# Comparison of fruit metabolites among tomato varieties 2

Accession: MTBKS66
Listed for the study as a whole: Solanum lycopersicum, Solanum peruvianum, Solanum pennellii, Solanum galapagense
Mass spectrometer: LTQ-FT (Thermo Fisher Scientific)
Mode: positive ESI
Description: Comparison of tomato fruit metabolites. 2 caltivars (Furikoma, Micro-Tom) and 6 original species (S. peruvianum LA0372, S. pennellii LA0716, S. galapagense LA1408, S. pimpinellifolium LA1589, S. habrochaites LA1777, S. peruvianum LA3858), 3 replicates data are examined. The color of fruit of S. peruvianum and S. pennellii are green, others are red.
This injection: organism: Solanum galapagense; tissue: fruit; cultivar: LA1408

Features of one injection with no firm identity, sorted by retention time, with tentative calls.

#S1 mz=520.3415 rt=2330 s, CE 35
184.0300|100.0 502.3300|43.7 [C26H49NO6P+ loss of H2O]
What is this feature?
Tentatively the lipid LPC 18:2 (C26H50NO7P, [M+H]+). A better scan would help confirm this. (p = 0.67)

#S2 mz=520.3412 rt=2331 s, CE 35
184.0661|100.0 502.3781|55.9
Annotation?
Tentative composition C26H51NO7P+. A better scan would help confirm this. (p = 0.70)

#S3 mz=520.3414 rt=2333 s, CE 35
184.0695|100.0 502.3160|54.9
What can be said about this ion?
Tentative composition C26H51NO7P+. A better scan would help confirm this.

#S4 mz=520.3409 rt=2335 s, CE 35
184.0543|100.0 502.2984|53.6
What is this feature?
Tentative composition C26H51NO7P+. A better scan would help confirm this. Some main peaks are unassigned, so the spectrum may be mixed.

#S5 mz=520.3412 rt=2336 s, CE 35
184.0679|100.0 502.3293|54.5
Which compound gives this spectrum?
Tentative composition C26H51NO7P+. A better scan would help confirm this. Some main peaks are unassigned, so the spectrum may be mixed.

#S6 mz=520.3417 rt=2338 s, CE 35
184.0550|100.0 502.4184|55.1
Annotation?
Tentative composition C26H51NO7P+. A better scan would help confirm this. Some main peaks are unassigned, so the spectrum may be mixed.

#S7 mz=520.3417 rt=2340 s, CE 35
184.1342|100.0 [C10H18NO2+] 502.3207|52.3
Which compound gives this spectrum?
Likely formula C26H50NO7P ([M+H]+, ion C26H51NO7P+). A better scan would help confirm this. (p = 0.73)

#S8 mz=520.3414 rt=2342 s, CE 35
184.0760|100.0 [C12H10NO+] 502.3533|53.3
Best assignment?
Tentatively the lipid LPC 18:2 (C26H50NO7P, [M+H]+). A better scan would help confirm this. (p = 0.67)

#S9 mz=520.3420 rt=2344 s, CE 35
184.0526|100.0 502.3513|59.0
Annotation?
Likely formula C26H50NO7P ([M+H]+, ion C26H51NO7P+). A better scan would help confirm this. (p = 0.73)

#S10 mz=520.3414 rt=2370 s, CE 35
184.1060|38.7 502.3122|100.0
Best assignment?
Tentative composition C26H51NO7P+. A better scan would help confirm this. Some main peaks are unassigned, so the spectrum may be mixed.

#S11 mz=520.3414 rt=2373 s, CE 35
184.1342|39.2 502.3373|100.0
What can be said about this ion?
Tentative composition C26H51NO7P+. A better scan would help confirm this.

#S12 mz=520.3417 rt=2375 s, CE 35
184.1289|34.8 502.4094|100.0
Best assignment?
Tentative composition C26H51NO7P+. A better scan would help confirm this. Some main peaks are unassigned, so the spectrum may be mixed.

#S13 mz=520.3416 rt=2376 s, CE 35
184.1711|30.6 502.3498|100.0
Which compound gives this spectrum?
Tentative composition C26H51NO7P+. A better scan would help confirm this. Some main peaks are unassigned, so the spectrum may be mixed.

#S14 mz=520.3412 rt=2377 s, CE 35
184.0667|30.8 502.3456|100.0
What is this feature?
Tentative composition C26H51NO7P+. A better scan would help confirm this. Some main peaks are unassigned, so the spectrum may be mixed.

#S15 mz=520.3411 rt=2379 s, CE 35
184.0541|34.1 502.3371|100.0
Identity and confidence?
Tentative composition C26H51NO7P+. A better scan would help confirm this.

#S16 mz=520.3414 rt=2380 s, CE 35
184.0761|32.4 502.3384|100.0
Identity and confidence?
Tentative composition C26H51NO7P+. A better scan would help confirm this.
